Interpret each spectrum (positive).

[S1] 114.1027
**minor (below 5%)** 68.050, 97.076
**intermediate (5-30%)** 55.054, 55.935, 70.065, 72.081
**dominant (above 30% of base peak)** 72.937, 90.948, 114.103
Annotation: Fragment formulas: 72.081 C4H10N+, 70.065 C4H8N+, 68.050 C4H6N+, 55.054 C4H7+. Ion formula probably C5H12N3+. Some main peaks are unassigned, so the spectrum may be mixed. RT = 1025 s

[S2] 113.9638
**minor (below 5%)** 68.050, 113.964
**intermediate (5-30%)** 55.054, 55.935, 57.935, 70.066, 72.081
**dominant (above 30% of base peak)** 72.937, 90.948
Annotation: Probably not a sample metabolite as such: iron adduct ion, FeC2H4NO+. (p = 0.97). RT = 1025 s

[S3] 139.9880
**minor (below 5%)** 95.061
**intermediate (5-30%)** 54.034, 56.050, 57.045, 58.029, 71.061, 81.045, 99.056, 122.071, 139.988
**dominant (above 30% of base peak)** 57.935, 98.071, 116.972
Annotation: Likely inorganic or metal-containing ion. A better scan would help confirm this. (p = 0.78). RT = 1026 s

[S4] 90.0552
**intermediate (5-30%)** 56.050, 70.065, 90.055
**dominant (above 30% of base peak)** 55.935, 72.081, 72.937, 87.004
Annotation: Ion formula probably C3H8NO2+. Some main peaks are unassigned, so the spectrum may be mixed. RT = 1026 s

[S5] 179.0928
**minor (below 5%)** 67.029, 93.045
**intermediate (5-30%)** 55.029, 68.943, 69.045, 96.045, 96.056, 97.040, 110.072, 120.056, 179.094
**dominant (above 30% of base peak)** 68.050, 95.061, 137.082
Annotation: Mass differences fit C2H2O to 137.082. Assigned ions: 137.082 C6H9N4+, 95.061 C5H7N2+, 69.045 C3H5N2+, 68.050 C4H6N+. Likely formula C8H10N4O ([M+H]+, ion C8H11N4O+). (p = 0.83). RT = 1026 s

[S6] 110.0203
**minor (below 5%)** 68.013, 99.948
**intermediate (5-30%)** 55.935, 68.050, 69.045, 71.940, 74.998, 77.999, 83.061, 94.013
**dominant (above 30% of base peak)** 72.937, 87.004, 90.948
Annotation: Likely inorganic or metal-containing ion. A better scan would help confirm this. (p = 0.78). RT = 1027 s

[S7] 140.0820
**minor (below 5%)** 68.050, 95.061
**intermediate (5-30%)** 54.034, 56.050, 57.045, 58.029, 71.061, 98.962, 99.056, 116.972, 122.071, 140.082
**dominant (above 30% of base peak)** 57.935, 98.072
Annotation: Mass differences fit H2O to 122.071, C2H2O to 98.072. Peaks explained: 122.071 C6H8N3+, 98.072 C4H8N3+, 57.045 C2H5N2+. Likely formula C6H9N3O ([M+H]+, ion C6H10N3O+). Some main peaks are unassigned, so the spectrum may be mixed. RT = 1027 s

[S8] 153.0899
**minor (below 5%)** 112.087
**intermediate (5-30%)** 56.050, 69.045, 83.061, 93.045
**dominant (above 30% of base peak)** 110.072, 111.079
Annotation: Mass differences fit C2H2O to 111.079. Fragments with one fitting formula: 110.072 C5H8N3+, 93.045 C5H5N2+, 83.061 C4H7N2+. RT = 1027 s

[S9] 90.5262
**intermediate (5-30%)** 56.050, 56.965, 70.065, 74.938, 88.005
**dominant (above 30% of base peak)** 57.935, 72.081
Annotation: Not annotated. RT = 1028 s

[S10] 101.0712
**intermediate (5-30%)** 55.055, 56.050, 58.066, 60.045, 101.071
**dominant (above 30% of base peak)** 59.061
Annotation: Mass differences fit C2H2O to 59.061, CH3NO to 56.050. Peaks explained: 59.061 C2H7N2+, 56.050 C3H6N+. Likely formula C4H8N2O ([M+H]+, ion C4H9N2O+). (p = 0.81). RT = 1028 s.
Candidates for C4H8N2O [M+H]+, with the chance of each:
N-(1-aminoethylidene)acetamide, CC(=O)N=C(C)N 20%
N-(methyliminomethyl)acetamide, CN=CNC(C)=O 5%
something else 75%

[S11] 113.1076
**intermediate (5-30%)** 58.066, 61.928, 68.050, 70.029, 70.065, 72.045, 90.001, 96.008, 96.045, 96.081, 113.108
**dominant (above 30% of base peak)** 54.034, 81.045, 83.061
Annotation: Mass differences fit NH3 to 96.081, C2H7N to 68.050, C3H9N to 54.034. Assigned ions: 96.081 C6H10N+, 83.061 C4H7N2+, 70.065 C4H8N+, 68.050 C4H6N+, 58.066 C3H8N+, 54.034 C3H4N+. Likely formula C6H12N2 ([M+H]+, ion C6H13N2+). (p = 0.87). RT = 1029 s

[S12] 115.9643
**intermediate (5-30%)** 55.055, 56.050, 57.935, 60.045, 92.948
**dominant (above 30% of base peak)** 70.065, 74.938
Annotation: Not annotated. RT = 1029 s

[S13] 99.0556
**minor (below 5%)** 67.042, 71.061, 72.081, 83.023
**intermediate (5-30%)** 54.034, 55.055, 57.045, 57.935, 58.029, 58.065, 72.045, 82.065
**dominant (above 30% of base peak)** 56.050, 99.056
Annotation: Mass differences fit HCN to 72.045, C2H2O to 57.045, HNCO to 56.050, CH3NO to 54.034. Fragment formulas: 58.029 C2H4NO+, 56.050 C3H6N+. Ion formula probably C4H7N2O+. (p = 0.75). RT = 1030 s

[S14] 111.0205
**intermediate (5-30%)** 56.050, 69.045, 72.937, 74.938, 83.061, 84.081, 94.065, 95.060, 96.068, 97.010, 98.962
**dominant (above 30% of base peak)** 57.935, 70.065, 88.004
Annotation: No annotation. RT = 1030 s

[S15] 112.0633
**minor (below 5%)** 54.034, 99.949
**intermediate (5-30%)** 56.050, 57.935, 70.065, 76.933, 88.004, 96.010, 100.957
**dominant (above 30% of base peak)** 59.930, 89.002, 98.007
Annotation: Fragments with one fitting formula: 70.065 C4H8N+, 56.050 C3H6N+. RT = 1031 s

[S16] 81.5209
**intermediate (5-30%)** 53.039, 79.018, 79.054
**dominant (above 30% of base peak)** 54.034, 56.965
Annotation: Not annotated. RT = 1032 s

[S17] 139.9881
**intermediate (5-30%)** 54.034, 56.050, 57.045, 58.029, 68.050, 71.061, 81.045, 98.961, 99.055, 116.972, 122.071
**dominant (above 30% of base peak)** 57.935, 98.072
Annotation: Likely inorganic or metal-containing ion. A better scan would help confirm this. (p = 0.78). RT = 1032 s

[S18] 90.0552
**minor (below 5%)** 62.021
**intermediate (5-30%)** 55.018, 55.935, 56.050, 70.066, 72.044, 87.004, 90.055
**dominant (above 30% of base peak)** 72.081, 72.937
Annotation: Peaks explained: 72.044 C3H6NO+, 55.018 C3H3O+. Ion formula probably C3H8NO2+. Some main peaks are unassigned, so the spectrum may be mixed. RT = 1032 s

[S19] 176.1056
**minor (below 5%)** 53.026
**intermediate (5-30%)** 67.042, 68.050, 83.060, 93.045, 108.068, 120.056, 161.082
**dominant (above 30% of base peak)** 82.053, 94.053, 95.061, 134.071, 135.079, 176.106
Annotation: Fragments with one fitting formula: 134.071 C7H8N3+, 120.056 C6H6N3+, 68.050 C4H6N+. RT = 1033 s

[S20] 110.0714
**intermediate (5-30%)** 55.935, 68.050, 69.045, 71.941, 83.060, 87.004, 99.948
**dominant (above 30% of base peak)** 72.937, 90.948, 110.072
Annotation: Ion formula C5H8N3+; adduct and structure open. May be an in-source fragment. Some main peaks are unassigned, so the spectrum may be mixed. RT = 1033 s

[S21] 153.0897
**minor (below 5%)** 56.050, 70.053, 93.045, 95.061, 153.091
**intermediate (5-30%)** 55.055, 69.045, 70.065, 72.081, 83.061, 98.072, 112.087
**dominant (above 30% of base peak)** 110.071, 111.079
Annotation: Mass differences fit C2H2O to 111.079. Fragments with one fitting formula: 112.087 C5H10N3+, 110.071 C5H8N3+, 98.072 C4H8N3+, 83.061 C4H7N2+, 72.081 C4H10N+, 55.055 C4H7+. RT = 1034 s

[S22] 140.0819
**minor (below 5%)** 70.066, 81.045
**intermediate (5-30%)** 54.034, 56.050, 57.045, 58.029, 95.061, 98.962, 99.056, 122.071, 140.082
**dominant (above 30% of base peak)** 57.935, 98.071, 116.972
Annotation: Mass differences fit H2O to 122.071, C2H2O to 98.071. Peaks explained: 122.071 C6H8N3+, 98.071 C4H8N3+, 58.029 C2H4NO+, 57.045 C2H5N2+. Likely formula C6H9N3O ([M+H]+, ion C6H10N3O+). Some main peaks are unassigned, so the spectrum may be mixed. RT = 1034 s

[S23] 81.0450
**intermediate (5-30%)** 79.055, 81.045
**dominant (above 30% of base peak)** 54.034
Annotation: Mass differences fit HCN to 54.034. Ion formula probably C4H5N2+. A better scan would help confirm this. (p = 0.87). RT = 1035 s.
Candidates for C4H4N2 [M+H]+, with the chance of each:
Pyrazine, c1cnccn1 23%
Pyrimidine, c1cncnc1 13%
Pyridazine, c1ccnnc1 4%
something else 60%

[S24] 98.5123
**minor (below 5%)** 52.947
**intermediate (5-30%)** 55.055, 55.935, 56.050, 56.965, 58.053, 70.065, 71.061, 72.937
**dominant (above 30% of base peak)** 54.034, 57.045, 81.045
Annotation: Unknown. RT = 1035 s

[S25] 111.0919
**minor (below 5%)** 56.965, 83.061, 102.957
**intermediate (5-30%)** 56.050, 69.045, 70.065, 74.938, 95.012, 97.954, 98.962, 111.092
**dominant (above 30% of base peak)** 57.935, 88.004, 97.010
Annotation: Ion formula probably C6H11N2+. A better scan would help confirm this. Some main peaks are unassigned, so the spectrum may be mixed. RT = 1036 s

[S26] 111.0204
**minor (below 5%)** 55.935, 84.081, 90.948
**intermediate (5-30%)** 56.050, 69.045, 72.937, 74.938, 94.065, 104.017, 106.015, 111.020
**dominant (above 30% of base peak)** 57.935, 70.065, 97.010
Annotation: Likely inorganic or metal-containing ion. A better scan would help confirm this. (p = 0.78). RT = 1036 s

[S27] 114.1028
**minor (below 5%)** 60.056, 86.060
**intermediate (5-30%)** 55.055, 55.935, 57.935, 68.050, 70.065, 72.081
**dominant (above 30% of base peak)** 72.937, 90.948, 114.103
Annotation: Ion formula probably C5H12N3+. RT = 1037 s

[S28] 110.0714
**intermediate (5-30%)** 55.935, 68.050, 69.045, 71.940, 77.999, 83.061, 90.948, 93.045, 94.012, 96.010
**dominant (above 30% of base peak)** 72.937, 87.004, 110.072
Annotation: Ion formula C5H8N3+; adduct and structure open. May be an in-source fragment. Some main peaks are unassigned, so the spectrum may be mixed. RT = 1040 s

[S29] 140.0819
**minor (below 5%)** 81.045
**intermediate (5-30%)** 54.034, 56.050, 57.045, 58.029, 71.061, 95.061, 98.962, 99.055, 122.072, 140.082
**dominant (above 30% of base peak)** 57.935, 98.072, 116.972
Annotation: Mass differences fit H2O to 122.072, C2H2O to 98.072. Likely formula C6H9N3O ([M+H]+, ion C6H10N3O+). Some main peaks are unassigned, so the spectrum may be mixed. RT = 1040 s

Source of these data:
MS platform: Orbitrap Fusion Lumos
Preparation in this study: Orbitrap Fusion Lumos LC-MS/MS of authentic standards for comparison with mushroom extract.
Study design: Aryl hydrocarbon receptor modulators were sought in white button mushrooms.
Run details: material: 2,2-dithiobis(benzothiazole); run type: standard
Data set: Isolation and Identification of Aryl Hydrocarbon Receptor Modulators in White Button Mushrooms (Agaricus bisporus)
